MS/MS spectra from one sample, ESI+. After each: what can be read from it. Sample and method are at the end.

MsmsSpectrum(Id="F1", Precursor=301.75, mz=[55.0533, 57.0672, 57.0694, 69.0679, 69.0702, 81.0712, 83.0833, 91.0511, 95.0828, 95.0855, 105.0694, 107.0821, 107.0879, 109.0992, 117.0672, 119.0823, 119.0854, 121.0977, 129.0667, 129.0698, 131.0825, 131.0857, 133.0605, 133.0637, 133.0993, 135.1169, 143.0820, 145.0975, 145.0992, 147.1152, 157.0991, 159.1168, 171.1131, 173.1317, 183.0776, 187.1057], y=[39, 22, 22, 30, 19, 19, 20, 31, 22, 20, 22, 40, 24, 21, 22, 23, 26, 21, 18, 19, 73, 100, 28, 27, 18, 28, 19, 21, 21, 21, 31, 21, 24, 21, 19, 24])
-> Fragments with one fitting formula: 95.0855 C7H11+, 69.0702 C5H9+. Observed at 1655 s.

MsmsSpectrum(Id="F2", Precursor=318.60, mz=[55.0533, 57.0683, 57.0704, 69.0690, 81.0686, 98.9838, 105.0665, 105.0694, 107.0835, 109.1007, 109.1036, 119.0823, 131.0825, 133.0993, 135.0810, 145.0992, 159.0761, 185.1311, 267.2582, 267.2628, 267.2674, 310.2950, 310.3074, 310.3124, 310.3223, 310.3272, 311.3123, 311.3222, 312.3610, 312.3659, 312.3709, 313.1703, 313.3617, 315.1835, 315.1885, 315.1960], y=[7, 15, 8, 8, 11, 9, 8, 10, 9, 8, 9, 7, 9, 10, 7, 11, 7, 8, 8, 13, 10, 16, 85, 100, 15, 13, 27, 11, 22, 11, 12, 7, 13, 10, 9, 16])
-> Unknown. Observed at 1654 s.

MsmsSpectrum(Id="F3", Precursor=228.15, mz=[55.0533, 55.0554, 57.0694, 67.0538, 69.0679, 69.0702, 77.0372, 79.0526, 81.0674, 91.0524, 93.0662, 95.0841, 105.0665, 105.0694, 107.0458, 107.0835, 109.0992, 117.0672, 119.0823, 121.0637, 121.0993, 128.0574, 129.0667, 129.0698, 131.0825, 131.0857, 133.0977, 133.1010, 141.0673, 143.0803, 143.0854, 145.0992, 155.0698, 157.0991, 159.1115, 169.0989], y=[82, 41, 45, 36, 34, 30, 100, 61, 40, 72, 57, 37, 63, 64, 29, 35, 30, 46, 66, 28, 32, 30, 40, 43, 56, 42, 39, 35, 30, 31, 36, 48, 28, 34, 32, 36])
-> Fragments with one fitting formula: 143.0854 C11H11+, 131.0857 C10H11+, 129.0698 C10H9+, 69.0702 C5H9+, 67.0538 C5H7+. Observed at 1654 s.

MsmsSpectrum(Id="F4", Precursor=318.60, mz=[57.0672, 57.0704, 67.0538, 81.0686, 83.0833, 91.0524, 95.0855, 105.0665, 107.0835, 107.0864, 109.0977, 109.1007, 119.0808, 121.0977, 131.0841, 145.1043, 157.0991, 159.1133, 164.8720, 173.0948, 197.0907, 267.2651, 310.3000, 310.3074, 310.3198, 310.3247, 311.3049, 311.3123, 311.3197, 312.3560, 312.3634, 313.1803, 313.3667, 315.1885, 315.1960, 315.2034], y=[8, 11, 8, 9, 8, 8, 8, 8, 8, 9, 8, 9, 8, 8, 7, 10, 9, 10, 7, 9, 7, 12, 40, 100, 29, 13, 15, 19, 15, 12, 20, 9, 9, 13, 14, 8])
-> Fragments with one fitting formula: 95.0855 C7H11+, 67.0538 C5H7+. Observed at 1655 s.

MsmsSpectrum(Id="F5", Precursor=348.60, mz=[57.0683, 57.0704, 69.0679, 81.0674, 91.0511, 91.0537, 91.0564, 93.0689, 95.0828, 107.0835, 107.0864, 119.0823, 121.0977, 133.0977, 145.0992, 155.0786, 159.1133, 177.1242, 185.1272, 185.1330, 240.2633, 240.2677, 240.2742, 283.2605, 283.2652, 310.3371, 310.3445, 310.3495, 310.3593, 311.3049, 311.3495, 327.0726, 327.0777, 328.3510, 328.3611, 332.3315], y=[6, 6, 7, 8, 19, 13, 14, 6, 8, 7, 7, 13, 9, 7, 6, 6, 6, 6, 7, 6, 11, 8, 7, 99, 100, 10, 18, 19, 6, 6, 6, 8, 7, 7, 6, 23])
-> Fragments with one fitting formula: 121.0977 C4H13N2O2+. Observed at 1656 s.

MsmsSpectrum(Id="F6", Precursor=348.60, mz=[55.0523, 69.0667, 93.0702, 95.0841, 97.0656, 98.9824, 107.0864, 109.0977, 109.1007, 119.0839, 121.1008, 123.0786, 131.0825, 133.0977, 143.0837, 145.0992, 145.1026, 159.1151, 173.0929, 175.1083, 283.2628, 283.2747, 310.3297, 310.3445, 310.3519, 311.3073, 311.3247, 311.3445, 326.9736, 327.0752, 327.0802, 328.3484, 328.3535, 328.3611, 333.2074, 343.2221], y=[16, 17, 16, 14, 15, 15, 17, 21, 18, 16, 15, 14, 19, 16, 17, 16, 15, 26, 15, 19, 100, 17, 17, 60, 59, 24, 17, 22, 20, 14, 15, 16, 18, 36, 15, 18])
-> Fragments with one fitting formula: 121.1008 C9H13+, 93.0702 C7H9+. Observed at 1654 s.

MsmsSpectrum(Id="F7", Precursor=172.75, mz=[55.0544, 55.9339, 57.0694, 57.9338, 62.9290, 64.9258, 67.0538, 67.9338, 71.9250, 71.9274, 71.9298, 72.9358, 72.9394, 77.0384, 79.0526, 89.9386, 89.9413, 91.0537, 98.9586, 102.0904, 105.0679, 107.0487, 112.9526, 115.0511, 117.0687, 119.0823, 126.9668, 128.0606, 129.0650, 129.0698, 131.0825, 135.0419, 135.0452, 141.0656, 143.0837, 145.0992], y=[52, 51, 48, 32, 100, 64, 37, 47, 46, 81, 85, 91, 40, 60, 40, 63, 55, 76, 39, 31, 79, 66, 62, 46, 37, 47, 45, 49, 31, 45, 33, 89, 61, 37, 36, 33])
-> No confident match or formula. Observed at 1656 s.

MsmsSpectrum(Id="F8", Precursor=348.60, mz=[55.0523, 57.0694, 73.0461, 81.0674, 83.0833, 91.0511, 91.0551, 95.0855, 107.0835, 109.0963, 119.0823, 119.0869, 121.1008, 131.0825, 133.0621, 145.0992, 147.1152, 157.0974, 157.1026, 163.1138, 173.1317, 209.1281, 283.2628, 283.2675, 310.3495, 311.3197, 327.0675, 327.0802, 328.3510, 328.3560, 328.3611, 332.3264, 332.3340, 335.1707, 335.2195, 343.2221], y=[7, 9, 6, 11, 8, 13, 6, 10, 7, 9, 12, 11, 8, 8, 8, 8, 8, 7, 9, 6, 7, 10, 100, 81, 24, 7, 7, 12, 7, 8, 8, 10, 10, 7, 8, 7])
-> Fragments with one fitting formula: 121.1008 C9H13+, 95.0855 C7H11+. Observed at 1655 s.

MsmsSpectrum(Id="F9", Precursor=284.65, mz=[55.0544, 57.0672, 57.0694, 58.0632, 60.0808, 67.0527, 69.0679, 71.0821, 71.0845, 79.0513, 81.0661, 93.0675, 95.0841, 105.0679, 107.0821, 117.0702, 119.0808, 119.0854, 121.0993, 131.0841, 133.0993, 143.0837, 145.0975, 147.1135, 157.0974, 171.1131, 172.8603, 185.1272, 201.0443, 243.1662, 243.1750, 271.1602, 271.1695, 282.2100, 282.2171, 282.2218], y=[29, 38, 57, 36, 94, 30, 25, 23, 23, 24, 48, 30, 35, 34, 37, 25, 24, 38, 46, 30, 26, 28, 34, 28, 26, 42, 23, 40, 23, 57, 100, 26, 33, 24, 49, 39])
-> Fragments with one fitting formula: 60.0808 C3H10N+, 55.0544 C4H7+. Observed at 1656 s.

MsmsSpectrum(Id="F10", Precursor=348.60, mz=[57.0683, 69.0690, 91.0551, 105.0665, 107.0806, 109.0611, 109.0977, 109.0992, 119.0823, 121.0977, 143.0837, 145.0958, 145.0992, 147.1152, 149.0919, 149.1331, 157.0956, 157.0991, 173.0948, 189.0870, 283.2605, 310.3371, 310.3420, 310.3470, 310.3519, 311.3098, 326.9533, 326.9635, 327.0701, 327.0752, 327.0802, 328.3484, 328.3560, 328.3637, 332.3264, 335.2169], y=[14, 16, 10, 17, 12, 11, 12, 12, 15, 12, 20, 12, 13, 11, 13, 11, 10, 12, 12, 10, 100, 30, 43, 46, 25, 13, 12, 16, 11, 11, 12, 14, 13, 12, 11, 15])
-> Fragments with one fitting formula: 121.0977 C4H13N2O2+. Observed at 1655 s.

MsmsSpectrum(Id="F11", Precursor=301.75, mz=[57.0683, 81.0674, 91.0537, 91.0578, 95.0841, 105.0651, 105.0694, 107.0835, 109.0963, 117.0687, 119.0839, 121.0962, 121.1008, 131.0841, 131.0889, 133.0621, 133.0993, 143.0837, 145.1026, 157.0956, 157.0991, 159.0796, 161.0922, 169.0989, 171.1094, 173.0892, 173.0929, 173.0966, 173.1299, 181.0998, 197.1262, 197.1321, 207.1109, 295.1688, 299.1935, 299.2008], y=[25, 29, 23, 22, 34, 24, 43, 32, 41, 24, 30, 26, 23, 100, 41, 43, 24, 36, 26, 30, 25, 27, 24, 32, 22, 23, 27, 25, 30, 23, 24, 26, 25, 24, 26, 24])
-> Not annotated. Observed at 1654 s.

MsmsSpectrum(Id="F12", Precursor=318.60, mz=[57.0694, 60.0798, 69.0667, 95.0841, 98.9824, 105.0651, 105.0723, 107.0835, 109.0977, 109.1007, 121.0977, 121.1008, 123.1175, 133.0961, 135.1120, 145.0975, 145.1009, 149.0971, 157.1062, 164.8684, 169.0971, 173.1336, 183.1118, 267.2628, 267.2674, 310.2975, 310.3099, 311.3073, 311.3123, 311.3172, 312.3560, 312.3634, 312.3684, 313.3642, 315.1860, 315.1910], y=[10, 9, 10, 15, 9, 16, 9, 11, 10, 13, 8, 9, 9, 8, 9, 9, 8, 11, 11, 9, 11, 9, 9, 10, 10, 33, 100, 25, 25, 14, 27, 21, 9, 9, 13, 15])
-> No annotation. Observed at 1655 s.

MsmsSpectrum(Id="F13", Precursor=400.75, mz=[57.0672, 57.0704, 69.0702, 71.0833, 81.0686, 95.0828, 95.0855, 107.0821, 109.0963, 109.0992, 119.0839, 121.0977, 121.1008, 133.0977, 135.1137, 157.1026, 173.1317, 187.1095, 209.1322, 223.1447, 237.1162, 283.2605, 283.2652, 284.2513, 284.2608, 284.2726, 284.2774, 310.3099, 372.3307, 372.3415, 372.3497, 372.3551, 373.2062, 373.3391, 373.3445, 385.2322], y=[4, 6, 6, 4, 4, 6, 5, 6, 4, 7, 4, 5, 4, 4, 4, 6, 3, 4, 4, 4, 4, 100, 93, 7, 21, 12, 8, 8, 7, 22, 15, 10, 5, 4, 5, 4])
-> Fragments with one fitting formula: 121.0977 C4H13N2O2+, 95.0855 C7H11+, 69.0702 C5H9+. Observed at 1655 s.

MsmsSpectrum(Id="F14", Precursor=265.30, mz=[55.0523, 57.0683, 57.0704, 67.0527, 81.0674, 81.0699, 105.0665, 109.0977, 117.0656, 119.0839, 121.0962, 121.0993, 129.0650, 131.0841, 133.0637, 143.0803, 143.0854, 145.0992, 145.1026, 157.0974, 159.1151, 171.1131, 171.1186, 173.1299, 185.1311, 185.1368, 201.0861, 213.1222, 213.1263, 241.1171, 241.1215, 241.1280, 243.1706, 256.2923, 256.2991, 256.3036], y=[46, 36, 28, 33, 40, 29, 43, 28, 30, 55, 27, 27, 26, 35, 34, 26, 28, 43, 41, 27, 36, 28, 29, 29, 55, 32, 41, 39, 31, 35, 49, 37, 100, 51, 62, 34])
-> Unknown. Observed at 1656 s.

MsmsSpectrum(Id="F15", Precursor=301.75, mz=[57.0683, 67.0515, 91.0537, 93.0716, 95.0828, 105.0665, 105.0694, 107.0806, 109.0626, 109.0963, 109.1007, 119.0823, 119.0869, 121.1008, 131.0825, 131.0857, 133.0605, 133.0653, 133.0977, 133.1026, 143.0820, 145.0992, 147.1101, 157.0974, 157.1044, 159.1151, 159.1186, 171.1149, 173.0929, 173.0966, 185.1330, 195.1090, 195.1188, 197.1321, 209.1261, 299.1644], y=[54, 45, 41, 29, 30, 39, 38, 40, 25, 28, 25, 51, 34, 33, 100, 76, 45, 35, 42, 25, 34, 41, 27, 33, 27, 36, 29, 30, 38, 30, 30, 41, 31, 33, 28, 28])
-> Unassigned. Observed at 1654 s.

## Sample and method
Study organism: Water
Sample: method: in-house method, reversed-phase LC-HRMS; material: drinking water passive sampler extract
Keywords: Network
